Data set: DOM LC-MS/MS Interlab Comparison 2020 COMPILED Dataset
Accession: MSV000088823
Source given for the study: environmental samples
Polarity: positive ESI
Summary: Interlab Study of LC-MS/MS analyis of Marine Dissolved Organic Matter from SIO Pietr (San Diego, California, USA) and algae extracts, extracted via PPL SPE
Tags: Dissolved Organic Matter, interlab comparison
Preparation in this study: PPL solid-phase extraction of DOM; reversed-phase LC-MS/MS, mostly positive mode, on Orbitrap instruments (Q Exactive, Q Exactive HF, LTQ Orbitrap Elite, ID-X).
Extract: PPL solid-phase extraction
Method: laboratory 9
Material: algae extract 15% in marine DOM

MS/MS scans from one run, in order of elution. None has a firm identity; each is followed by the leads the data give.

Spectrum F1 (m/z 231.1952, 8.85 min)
69.071; 22 "C5H9+" | 81.070; 22 "C6H9+" | 93.070; 14 "C7H9+" | 95.086; 10 "C7H11+" | 97.065; 11 "C6H9O+" | 97.102; 18 "C7H13+" | 107.086; 11 "C8H11+" | 111.117; 15 "C8H15+" | 121.101; 68 "C9H13+" | 139.112; 100 | 149.096; 20 | 163.148; 10 "C12H19+ loss of CH8O3" | 171.138; 11 "C10H19O2+ loss of C3H8O" | 217.143; 81
ID: C13H27O3+; most likely C13H26O3 as [M+H]+. No structure assigned.

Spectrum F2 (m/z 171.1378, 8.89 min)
55.055; 22 "C4H7+" | 67.055; 10 "C5H7+" | 69.071; 88 "C5H9+" | 81.070; 40 "C6H9+ loss of C4H10O2" | 83.050; 12 "C5H7O+ loss of C5H12O" | 83.086; 11 "C6H11+ loss of C4H8O2" | 93.070; 30 "C7H9+ loss of C3H10O2" | 95.086; 24 "C7H11+ loss of C3H8O2" | 97.065; 25 "C6H9O+ loss of C4H10O" | 97.102; 49 "C7H13+ loss of C3H6O2" | 111.117; 31 "C8H15+ loss of C2H4O2" | 121.101; 51 "C9H13+ loss of CH6O2" | 139.112; 100 "C9H15O+ loss of CH4O" | 171.138; 12 "precursor"
ID: Tentatively the lipid FA 9:1 methyl ester (C10H18O2, [M+H]+).

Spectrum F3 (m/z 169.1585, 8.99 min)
55.055; 11 "C4H7+" | 57.034; 11 "C3H5O+" | 67.055; 16 "C5H7+" | 69.071; 51 "C5H9+" | 71.050; 16 "C4H7O+ loss of C7H14" | 81.070; 60 "C6H9+ loss of C5H12O" | 83.086; 29 "C6H11+ loss of C5H10O" | 85.065; 14 "C5H9O+ loss of C6H12" | 95.086; 100 "C7H11+ loss of C4H10O" | 109.065; 18 | 109.101; 51 "C8H13+ loss of C3H8O" | 123.117; 12 "C9H15+ loss of C2H6O" | 151.148; 32 "C11H19+ loss of H2O" | 169.158; 14 "precursor"
ID: C11H21O+; most likely C11H20O as [M+H]+. No structure assigned.
Structure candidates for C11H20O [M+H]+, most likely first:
  4,8-Dimethylnona-3,7-dien-2-ol, CC(C)=CCCC(C)=CC(C)O (0.05)
  5,7-dimethylnon-5-en-2-one, CCC(C)C=C(C)CCC(C)=O (0.05)
  6,8-dimethylnon-5-en-2-one, CC(=O)CCC=C(C)CC(C)C (0.05)
  5-methyldec-5-en-2-one, CCCCC=C(C)CCC(C)=O (0.05)
  not listed (0.80)

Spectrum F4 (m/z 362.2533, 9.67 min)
69.071; 40 "C5H9+" | 83.086; 35 "C6H11+" | 111.081; 68 "C7H11O+" | 125.060; 29 "C7H9O2+" | 125.096; 35 "C8H13O+" | 129.091; 35 "C7H13O2+" | 139.112; 30 "C9H15O+" | 143.070; 89 "C7H11O3+" | 143.107; 40 "C8H15O2+" | 157.086; 38 "C8H13O3+" | 161.081; 36 "C7H13O4+" | 175.096; 59 "C8H15O4+" | 189.112; 100 "C9H17O4+" | 203.128; 69 "C10H19O4+"
ID: C18H36NO6+; most likely C18H32O6 as [M+NH4]+. No structure assigned. Class: Fatty Acyls.

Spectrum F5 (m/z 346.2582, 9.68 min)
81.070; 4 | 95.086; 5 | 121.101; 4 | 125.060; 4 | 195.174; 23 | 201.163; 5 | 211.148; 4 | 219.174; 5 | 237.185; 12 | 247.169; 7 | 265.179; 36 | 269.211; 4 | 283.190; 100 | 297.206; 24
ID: C18H36NO5+; most likely C18H32O5 as [M+NH4]+. No structure assigned.

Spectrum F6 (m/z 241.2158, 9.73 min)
57.071; 29 "C4H9+" | 69.071; 73 "C5H9+" | 81.070; 35 "C6H9+" | 83.086; 47 "C6H11+" | 95.086; 47 "C7H11+" | 97.102; 43 "C7H13+" | 107.086; 29 "C8H11+" | 109.101; 44 "C8H13+" | 111.117; 27 "C8H15+" | 121.101; 51 "C9H13+" | 135.117; 62 | 149.132; 29 | 191.179; 100 "C14H23+ loss of CH6O2" | 209.190; 59 "C14H25O+ loss of CH4O"
ID: C15H29O2+; most likely C15H28O2 as [M+H]+. No structure assigned. Class: Fatty Acyls.

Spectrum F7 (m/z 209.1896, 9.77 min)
69.071; 10 "C5H9+" | 81.070; 10 "C6H9+" | 83.050; 10 "C5H7O+" | 95.086; 16 "C7H11+" | 109.101; 9 "C8H13+" | 111.081; 13 "C7H11O+ loss of C7H14" | 117.960; 9 | 125.096; 10 "C8H13O+ loss of C6H12" | 135.117; 17 "C10H15+ loss of C4H10O" | 149.132; 9 "C11H17+ loss of C3H8O" | 153.127; 15 "C10H17O+ loss of C4H8" | 167.143; 21 "C11H19O+ loss of C3H6" | 191.179; 9 "C14H23+ loss of H2O" | 209.190; 100 "precursor"
ID: The ion is C14H25O+.
Structure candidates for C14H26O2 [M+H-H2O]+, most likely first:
  2,4,7,9-Tetramethyl-5-decyne-4,7-diol, CC(C)CC(C)(O)C#CC(C)(O)CC(C)C (0.30)
  not listed (0.70)

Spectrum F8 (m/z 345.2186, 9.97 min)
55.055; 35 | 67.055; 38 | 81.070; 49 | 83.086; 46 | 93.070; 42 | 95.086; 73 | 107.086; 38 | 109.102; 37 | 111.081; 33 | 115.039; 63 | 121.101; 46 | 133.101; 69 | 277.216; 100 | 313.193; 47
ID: Losses from the precursor: CH4O to 313.193. Fragments with one fitting formula: 133.101 C10H13+, 121.101 C9H13+, 115.039 C5H7O3+, 111.081 C7H11O+, 109.102 C8H13+, 107.086 C8H11+, 95.086 C7H11+, 93.070 C7H9+, 83.086 C6H11+, 81.070 C6H9+. Candidate ion formulas, none certain: C18H34O4P+ (score 0.15, explains 86%). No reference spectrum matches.

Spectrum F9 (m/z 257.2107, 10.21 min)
57.071; 30 "C4H9+" | 69.071; 39 "C5H9+" | 81.070; 36 "C6H9+" | 83.086; 38 "C6H11+" | 95.086; 50 "C7H11+" | 97.102; 34 "C7H13+" | 109.101; 40 "C8H13+" | 165.164; 36 "C12H21+ loss of C3H8O3" | 167.143; 100 "C11H19O+ loss of C4H10O2" | 189.164; 28 "C14H21+ loss of CH8O3" | 197.190; 45 "C13H25O+ loss of C2H4O2" | 207.174; 29 "C14H23O+ loss of CH6O2" | 225.185; 83 "C14H25O2+ loss of CH4O" | 257.211; 45 "precursor"
ID: C15H29O3+; most likely C15H28O3 as [M+H]+. No structure assigned.

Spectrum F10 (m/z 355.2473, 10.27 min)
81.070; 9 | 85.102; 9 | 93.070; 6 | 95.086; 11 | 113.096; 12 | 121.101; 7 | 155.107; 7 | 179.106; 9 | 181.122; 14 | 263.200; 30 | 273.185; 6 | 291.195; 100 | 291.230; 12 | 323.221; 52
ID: C20H35O5+; most likely C20H34O5 as [M+H]+. No structure assigned.

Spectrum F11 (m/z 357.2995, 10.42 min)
69.071; 28 "C5H9+" | 81.070; 41 "C6H9+" | 83.086; 29 "C6H11+" | 95.086; 46 "C7H11+" | 109.101; 29 "C8H13+" | 111.044; 32 "C6H7O2+" | 121.101; 55 "C9H13+" | 135.117; 38 "C10H15+" | 237.221; 33 "C16H29O+" | 247.242; 31 "C18H31+" | 265.216; 33 | 265.252; 38 "C18H33O+ loss of C3H8O3" | 293.211; 63 | 311.221; 100
ID: The ion is C21H41O4+. Class: Glycerolipids.

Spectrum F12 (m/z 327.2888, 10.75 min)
57.071; 22 "C4H9+" | 69.071; 62 "C5H9+" | 81.070; 46 "C6H9+" | 83.086; 50 "C6H11+" | 95.086; 61 "C7H11+" | 97.102; 43 "C7H13+" | 109.101; 49 "C8H13+" | 111.117; 22 "C8H15+" | 121.101; 23 "C9H13+" | 123.117; 27 "C9H15+" | 133.101; 22 "C10H13+" | 137.132; 28 "C10H17+" | 263.200; 34 | 327.289; 100 "precursor"
ID: C20H39O3+; most likely C20H38O3 as [M+H]+. No structure assigned.

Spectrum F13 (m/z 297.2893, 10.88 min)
57.071; 49 "C4H9+" | 69.071; 65 "C5H9+" | 71.086; 36 "C5H11+" | 81.070; 52 "C6H9+" | 83.086; 65 "C6H11+" | 95.086; 54 "C7H11+" | 97.102; 56 "C7H13+" | 107.086; 34 "C8H11+" | 121.101; 51 "C9H13+" | 135.117; 58 "C10H15+" | 149.132; 38 "C11H17+" | 247.242; 80 | 256.263; 100 "C16H34NO+ loss of C2H3N" | 265.252; 53
ID: Ion formula probably C18H37N2O+. This ion alone may not settle the call.

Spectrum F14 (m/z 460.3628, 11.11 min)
68.017; 65 | 69.070; 34 "C5H9+" | 95.086; 33 "C7H11+" | 121.101; 46 "C9H13+" | 135.117; 41 "C10H15+" | 149.132; 33 "C11H17+" | 217.143; 50 "C11H21O4+" | 231.159; 73 "C12H23O4+" | 245.175; 48 "C13H25O4+" | 259.190; 52 "C14H27O4+" | 319.263; 48 | 348.144; 42 | 404.207; 100 | 429.321; 44 "C24H45O6+ loss of CH5N"
ID: C25H50NO6+; most likely C25H46O6 as [M+NH4]+. No structure assigned.

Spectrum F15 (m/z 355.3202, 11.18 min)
57.071; 23 "C4H9+" | 69.071; 57 "C5H9+" | 71.086; 23 "C5H11+" | 81.070; 34 "C6H9+" | 83.086; 48 "C6H11+" | 95.086; 53 "C7H11+" | 97.102; 48 "C7H13+" | 109.101; 54 "C8H13+" | 111.117; 37 "C8H15+" | 121.101; 21 "C9H13+" | 123.117; 100 "C9H15+" | 135.117; 19 "C10H15+" | 149.132; 18 "C11H17+" | 151.148; 39 "C11H19+"
ID: C22H43O3+; most likely C22H42O3 as [M+H]+. No structure assigned.

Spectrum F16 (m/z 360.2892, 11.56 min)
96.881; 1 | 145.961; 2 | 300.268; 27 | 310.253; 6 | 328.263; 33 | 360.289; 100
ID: The ion is C23H38NO2+.

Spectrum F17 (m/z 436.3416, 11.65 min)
57.071; 93 "C4H9+" | 59.050; 45 "C3H7O+" | 71.086; 100 "C5H11+" | 85.102; 57 "C6H13+" | 96.880; 37 | 99.117; 9 "C7H15+" | 113.133; 7 "C8H17+" | 117.091; 14 "C6H13O2+" | 149.023; 99 "C8H5O3+" | 167.034; 24 "C8H7O4+" | 227.001; 7 | 227.237; 8 "C15H31O+" | 285.279; 7 "C18H37O2+" | 436.347; 26 "precursor"
ID: Likely Diisononyl phthalate, CC(C)CCCCCCOC(=O)c1ccccc1C(=O)OCCCCCCC(C)C or a close isomer (C26H42O4, [M+NH4]+). Class: Benzene and substituted derivatives.
Structure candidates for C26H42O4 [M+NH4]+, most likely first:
  Diisononyl phthalate, CC(C)CCCCCCOC(=O)c1ccccc1C(=O)OCCCCCCC(C)C (0.44)
  Bis(3,5,5-trimethylhexyl) phthalate, CC(CCOC(=O)c1ccccc1C(=O)OCCC(C)CC(C)(C)C)CC(C)(C)C (0.09)
  2-(16-methylheptadecoxycarbonyl)benzoic acid, CC(C)CCCCCCCCCCCCCCCOC(=O)c1ccccc1C(=O)O (0.05)
  Octyl decyl phthalate, CCCCCCCCCCOC(=O)c1ccccc1C(=O)OCCCCCCCC (0.04)
  2-O-pentadecyl 1-O-propyl benzene-1,2-dicarboxylate, CCCCCCCCCCCCCCCOC(=O)c1ccccc1C(=O)OCCC (0.04)
  not listed (0.34)

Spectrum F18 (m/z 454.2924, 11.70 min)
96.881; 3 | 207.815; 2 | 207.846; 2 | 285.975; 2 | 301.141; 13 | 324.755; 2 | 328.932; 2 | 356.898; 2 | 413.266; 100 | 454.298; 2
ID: Ion formula probably C21H45NO7P+.

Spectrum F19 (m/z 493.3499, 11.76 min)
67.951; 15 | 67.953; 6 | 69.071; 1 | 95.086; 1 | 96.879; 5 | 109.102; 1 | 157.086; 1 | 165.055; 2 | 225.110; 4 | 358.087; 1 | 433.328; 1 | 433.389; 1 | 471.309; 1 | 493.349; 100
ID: Ion formula probably C27H50NaO6+. This ion alone may not settle the call.

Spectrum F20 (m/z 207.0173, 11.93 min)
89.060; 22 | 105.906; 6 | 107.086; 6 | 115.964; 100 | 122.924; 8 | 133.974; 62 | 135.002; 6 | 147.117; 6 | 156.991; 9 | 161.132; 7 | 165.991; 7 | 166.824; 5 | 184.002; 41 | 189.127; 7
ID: Likely inorganic or metal-containing ion.

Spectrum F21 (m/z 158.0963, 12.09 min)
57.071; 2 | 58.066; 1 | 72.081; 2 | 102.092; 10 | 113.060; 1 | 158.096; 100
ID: Ion formula probably C11H12N+. This ion alone may not settle the call.

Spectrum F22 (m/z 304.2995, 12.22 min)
58.066; 12 "C3H8N+" | 62.982; 8 | 90.977; 2 | 91.055; 35 "C7H7+" | 96.880; 6 | 113.060; 5 | 128.954; 1 | 129.987; 22 | 151.969; 1 | 212.165; 1 | 212.237; 18 "C14H30N+ loss of C7H8" | 236.986; 1 | 249.235; 1 | 304.299; 100 "precursor"
ID: The ion is C21H38N+. Class: Benzene and substituted derivatives. This scan alone may not settle the call.

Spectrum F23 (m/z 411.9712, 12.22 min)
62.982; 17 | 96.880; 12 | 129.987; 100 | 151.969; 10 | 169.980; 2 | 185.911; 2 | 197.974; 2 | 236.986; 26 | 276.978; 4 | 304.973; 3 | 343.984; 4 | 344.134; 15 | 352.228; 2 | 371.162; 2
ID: Likely inorganic or metal-containing ion.

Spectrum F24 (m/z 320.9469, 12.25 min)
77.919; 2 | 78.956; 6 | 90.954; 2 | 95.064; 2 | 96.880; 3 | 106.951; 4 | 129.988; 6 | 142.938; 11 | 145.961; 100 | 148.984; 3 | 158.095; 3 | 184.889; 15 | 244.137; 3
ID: Likely inorganic or metal-containing ion.

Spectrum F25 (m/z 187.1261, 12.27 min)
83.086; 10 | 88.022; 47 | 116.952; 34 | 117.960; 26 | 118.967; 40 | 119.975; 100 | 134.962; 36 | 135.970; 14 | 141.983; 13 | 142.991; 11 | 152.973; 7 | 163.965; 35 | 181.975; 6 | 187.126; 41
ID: Ion formula probably C9H19N2S+. This spectrum alone may not be enough to confirm it. Some main peaks are unassigned, so the spectrum may be mixed.

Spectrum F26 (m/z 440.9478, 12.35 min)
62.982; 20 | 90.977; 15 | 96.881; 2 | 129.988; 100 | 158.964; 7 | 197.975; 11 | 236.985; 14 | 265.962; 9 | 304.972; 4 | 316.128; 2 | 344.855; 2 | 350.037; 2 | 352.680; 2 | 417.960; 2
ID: Likely inorganic or metal-containing ion.

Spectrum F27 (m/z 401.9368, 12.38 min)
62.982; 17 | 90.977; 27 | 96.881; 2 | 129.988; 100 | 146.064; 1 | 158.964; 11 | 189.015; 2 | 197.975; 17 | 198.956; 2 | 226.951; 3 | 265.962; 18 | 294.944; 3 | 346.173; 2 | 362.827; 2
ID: Likely inorganic or metal-containing ion.

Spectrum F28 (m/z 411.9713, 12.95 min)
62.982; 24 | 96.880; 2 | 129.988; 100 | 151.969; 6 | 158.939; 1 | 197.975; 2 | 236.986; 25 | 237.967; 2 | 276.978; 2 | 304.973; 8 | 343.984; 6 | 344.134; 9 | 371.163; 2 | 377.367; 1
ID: Likely inorganic or metal-containing ion.

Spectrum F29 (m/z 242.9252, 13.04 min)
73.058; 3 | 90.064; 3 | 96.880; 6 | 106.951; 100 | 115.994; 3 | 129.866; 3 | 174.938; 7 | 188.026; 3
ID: Probably not a sample metabolite as such: salt cluster ion, C3HO4F3Na2K+.
